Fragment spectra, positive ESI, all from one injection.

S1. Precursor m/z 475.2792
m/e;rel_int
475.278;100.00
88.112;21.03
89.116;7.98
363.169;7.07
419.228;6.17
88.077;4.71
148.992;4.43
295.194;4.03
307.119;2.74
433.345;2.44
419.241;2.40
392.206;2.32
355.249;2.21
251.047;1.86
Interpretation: Tentative composition C22H45NaO7P+. This ion alone may not settle the call. Retention time: 3.2 min.

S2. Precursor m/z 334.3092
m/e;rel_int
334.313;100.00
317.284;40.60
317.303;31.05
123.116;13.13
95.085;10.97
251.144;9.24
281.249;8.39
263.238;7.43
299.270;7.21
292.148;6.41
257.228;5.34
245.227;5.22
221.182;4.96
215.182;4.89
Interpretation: Tentative composition C22H40NO+. Retention time: 3.2 min.

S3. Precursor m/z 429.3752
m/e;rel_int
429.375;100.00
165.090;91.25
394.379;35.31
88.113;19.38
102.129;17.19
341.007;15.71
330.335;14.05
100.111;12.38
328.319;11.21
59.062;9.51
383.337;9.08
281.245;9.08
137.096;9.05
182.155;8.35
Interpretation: Small ions: 137.096 C9H13O+, 102.129 C6H16N+, 88.113 C5H14N+. Retention time: 3.2 min.

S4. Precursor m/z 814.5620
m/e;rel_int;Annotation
814.556;100.00;C44H81NO10P+ precursor
796.546;18.05;C44H79NO9P+ (loss of H2O)
184.073;13.18;C5H15NO4P+
414.271;1.09;
413.266;0.71;
Interpretation: Tentative composition C44H81NO10P+. Retention time: 3.7 min.

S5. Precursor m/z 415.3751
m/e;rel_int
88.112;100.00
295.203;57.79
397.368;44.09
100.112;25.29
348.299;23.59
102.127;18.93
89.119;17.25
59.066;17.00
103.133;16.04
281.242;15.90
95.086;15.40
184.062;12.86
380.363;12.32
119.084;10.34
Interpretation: Small ions: 102.127 C6H16N+, 100.112 C6H14N+, 95.086 C7H11+, 88.112 C5H14N+. Retention time: 2.8 min.

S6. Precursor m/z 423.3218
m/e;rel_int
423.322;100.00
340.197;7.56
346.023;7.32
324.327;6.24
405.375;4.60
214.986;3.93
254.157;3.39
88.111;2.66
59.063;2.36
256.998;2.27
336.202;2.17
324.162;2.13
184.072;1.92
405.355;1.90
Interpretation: Unknown. Retention time: 3.7 min.

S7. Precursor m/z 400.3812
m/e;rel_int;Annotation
400.380;100.00;C24H50NO3+ precursor
311.295;83.35;C20H39O2+ (loss of C4H11NO)
88.113;44.04;C5H14N+
333.284;10.02;
271.155;7.60;
351.289;6.70;
333.269;5.86;
383.319;5.83;
299.156;5.15;
365.304;5.12;
88.077;4.71;
383.274;3.79;
59.063;3.40;
382.329;2.91;
Interpretation: Tentative composition C24H50NO3+. A better scan would help confirm this. Retention time: 2.7 min.

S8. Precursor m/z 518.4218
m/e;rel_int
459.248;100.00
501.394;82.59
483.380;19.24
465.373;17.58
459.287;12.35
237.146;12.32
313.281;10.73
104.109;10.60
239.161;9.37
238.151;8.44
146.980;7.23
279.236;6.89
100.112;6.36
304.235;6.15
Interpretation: Precursor loses NH3 to 501.394. Small ions: 100.112 C6H14N+. Retention time: 2.2 min.

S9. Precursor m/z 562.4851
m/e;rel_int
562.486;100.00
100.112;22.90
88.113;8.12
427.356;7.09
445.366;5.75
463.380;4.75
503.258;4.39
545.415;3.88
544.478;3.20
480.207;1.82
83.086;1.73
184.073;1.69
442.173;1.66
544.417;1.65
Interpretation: Small ions: 100.112 C6H14N+, 83.086 C6H11+. Retention time: 2.6 min.

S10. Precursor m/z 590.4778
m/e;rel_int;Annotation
573.453;100.00;C36H61O5+ (loss of NH3)
555.442;45.03;C36H59O4+ (loss of H2O + NH3)
537.432;11.36;C36H57O3+ (loss of 2 H2O + NH3)
279.234;10.74;C18H31O2+
519.413;8.72;
385.350;6.87;
171.103;5.87;
282.258;3.11;
125.096;3.04;
531.295;2.94;
546.457;2.89;
399.354;2.88;
519.436;2.81;
277.222;2.67;
Interpretation: Tentative composition C36H64NO5+. Retention time: 2.5 min.

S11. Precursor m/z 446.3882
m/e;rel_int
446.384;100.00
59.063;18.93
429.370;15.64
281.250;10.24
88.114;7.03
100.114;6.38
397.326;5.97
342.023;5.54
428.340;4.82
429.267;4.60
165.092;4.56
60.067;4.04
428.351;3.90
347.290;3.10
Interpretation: Unassigned. Retention time: 3.0 min.

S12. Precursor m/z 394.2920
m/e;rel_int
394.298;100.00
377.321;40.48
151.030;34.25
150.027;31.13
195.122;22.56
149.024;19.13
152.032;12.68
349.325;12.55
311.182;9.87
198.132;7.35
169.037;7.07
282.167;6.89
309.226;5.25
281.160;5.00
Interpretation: Unknown. Retention time: 3.4 min.

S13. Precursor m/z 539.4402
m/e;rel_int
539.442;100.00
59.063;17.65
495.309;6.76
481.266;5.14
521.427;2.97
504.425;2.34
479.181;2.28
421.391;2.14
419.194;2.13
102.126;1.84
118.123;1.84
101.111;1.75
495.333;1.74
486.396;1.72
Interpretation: Small ions: 118.123 C6H16NO+. Retention time: 3.4 min.

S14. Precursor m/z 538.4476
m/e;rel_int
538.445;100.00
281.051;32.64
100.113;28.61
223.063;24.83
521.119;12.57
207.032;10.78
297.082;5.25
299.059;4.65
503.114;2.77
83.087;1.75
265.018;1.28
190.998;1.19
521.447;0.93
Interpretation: Small ions: 100.113 C6H14N+, 83.087 C6H11+. Retention time: 4.0 min.

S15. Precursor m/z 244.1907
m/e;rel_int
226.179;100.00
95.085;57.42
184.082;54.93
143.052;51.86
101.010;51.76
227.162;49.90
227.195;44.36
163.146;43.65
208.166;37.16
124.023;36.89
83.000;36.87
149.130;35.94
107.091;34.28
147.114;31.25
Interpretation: No annotation. Retention time: 3.0 min.

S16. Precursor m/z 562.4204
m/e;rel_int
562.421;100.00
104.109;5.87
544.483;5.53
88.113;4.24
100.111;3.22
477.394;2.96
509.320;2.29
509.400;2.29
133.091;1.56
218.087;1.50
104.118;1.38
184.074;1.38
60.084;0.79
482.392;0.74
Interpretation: Small ions: 104.118 C4H14N3+, 100.111 C6H14N+. Retention time: 3.2 min.

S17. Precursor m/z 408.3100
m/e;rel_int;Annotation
149.023;100.00;C8H5O3+
391.285;46.97;C24H39O4+ (loss of NH3)
167.034;14.06;C8H7O4+
279.159;9.08;C16H23O4+
71.087;3.70;
261.148;3.26;
113.132;2.57;
Interpretation: Ion C24H42NO4+, likely [M+NH4]+ of C24H38O4; structure open. Likely class: Benzene and substituted derivatives. Retention time: 4.1 min.
Possible structures for C24H38O4 [M+NH4]+ (probability): Bis(2-ethylhexyl) terephthalate, CCCCC(CC)COC(=O)c1ccc(C(=O)OCC(CC)CCCC)cc1 0.30 | bis(2-ethylhexyl) benzene-1,3-dicarboxylate, CCCCC(CC)COC(=O)c1cccc(C(=O)OCC(CC)CCCC)c1 0.09 | dioctyl benzene-1,4-dicarboxylate, CCCCCCCCOC(=O)c1ccc(C(=O)OCCCCCCCC)cc1 0.06 | bis(6-methylheptyl) benzene-1,3-dicarboxylate, CC(C)CCCCCOC(=O)c1cccc(C(=O)OCCCCCC(C)C)c1 0.04 | dioctyl benzene-1,3-dicarboxylate, CCCCCCCCOC(=O)c1cccc(C(=O)OCCCCCCCC)c1 0.04 | not listed 0.47

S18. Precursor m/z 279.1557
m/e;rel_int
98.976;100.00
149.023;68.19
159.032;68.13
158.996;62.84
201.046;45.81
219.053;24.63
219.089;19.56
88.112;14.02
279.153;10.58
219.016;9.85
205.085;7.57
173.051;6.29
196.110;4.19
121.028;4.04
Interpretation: Likely calcium adduct ion: CaC10H27N2O4+. Retention time: 2.7 min.

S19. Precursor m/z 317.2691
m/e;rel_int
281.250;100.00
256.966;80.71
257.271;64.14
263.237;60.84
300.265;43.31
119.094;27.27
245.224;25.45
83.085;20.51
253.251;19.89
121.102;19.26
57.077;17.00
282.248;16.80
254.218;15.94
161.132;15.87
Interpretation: Ion C18H37O4+, likely [M+H]+ of C18H36O4; structure open. Retention time: 1.9 min.

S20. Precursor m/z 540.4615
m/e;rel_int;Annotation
505.425;100.00;C32H57O4+ (loss of H2O + NH3)
523.432;79.90;
487.416;59.16;C32H55O3+ (loss of 2 H2O + NH3)
325.309;47.16;C21H41O2+
469.401;43.26;
459.420;21.73;C31H55O2+ (loss of CH7NO3)
88.111;15.63;
327.217;12.95;C18H31O5+
251.202;10.92;C16H27O2+
351.313;9.75;
480.213;9.69;
370.367;9.26;C23H48NO2+
405.337;7.86;
495.353;7.81;
Interpretation: Tentative composition C32H62NO5+. Retention time: 3.1 min.

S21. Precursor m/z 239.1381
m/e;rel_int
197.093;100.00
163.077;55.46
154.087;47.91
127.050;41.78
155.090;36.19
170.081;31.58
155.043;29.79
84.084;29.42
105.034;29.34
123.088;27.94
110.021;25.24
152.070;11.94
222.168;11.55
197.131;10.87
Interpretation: Small ions: 154.087 C8H12NO2+, 127.050 C5H7N2O2+. Retention time: 1.5 min.

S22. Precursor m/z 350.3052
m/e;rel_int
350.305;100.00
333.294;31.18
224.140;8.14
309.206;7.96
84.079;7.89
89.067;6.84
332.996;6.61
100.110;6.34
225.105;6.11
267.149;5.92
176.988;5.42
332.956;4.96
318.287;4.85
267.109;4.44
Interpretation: Tentative composition C22H40NO2+. Retention time: 2.5 min.

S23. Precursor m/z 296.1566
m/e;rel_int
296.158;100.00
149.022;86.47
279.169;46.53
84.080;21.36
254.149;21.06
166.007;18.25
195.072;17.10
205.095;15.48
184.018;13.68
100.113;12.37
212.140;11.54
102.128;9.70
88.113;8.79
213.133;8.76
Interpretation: Small ions: 102.128 C6H16N+, 84.080 C5H10N+. Often a marker: 84.080 (lysine or pipecolate immonium); isomers are possible. Retention time: 4.1 min.

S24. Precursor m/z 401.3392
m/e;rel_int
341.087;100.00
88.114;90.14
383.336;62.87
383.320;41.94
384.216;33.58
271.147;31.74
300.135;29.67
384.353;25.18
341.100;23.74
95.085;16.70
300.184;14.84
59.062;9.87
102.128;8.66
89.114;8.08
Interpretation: Small ions: 102.128 C6H16N+, 95.085 C7H11+. Retention time: 4.1 min.

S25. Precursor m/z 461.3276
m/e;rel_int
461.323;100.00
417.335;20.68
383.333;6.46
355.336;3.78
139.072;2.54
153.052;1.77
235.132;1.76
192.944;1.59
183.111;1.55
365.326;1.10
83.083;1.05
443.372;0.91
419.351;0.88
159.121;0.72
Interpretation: Candidate ion formulas, none certain: C28H45O5+, score 0.38. Retention time: 4.0 min.

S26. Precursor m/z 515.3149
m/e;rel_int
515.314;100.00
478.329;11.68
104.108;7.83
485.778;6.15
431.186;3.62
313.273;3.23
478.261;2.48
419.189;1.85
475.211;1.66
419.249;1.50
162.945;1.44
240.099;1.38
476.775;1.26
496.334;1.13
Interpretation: Small ions: 104.108 C5H14NO+. Often a marker: 104.108 (choline); isomers are possible. Retention time: 1.6 min.

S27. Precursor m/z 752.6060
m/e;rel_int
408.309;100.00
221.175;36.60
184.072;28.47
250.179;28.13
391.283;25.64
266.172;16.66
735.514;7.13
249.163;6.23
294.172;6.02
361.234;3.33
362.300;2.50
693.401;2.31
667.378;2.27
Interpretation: Candidate ion formulas, none certain: C44H82NO8+, score 0.27. Retention time: 3.2 min.

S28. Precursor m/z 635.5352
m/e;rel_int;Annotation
635.536;100.00;C38H71N2O5+ precursor
329.245;46.47;C17H33N2O4+
59.064;22.46;
355.219;19.74;
351.308;7.54;
367.283;5.14;C22H39O4+
590.487;4.34;
617.438;3.33;
575.380;3.22;
291.161;3.05;C17H23O4+
619.110;2.22;
582.509;2.16;C35H68NO5+ (loss of C3H3N)
Interpretation: Tentative composition C38H71N2O5+. This ion alone may not settle the call. Retention time: 3.2 min.

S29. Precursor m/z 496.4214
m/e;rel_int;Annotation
496.422;100.00;C26H58NO7+ precursor
479.394;64.02;C26H55O7+ (loss of NH3)
184.073;16.97;
283.177;14.24;C12H27O7+
133.086;8.69;
443.383;8.33;
461.399;6.65;
393.295;6.07;
285.284;5.71;
329.295;5.00;
104.108;4.62;
89.059;4.10;
452.370;3.99;
478.312;3.56;
Interpretation: Ion C26H58NO7+, likely [M+NH4]+ of C26H54O7; structure open. A better scan would help confirm this. Retention time: 2.6 min.
Possible structures for C26H54O7 [M+NH4]+ (probability): 3,6,9,12,15,18-Hexaoxadotriacontan-1-ol, CCCCCCCCCCCCCCOCCOCCOCCOCCOCCOCCO 0.30 | CCCCCCCCCCCCC(C)OCCOCCOCCOCCOCCOCCO (in silico) 0.06 | not listed 0.64

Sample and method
Run type: pooled QC
Method: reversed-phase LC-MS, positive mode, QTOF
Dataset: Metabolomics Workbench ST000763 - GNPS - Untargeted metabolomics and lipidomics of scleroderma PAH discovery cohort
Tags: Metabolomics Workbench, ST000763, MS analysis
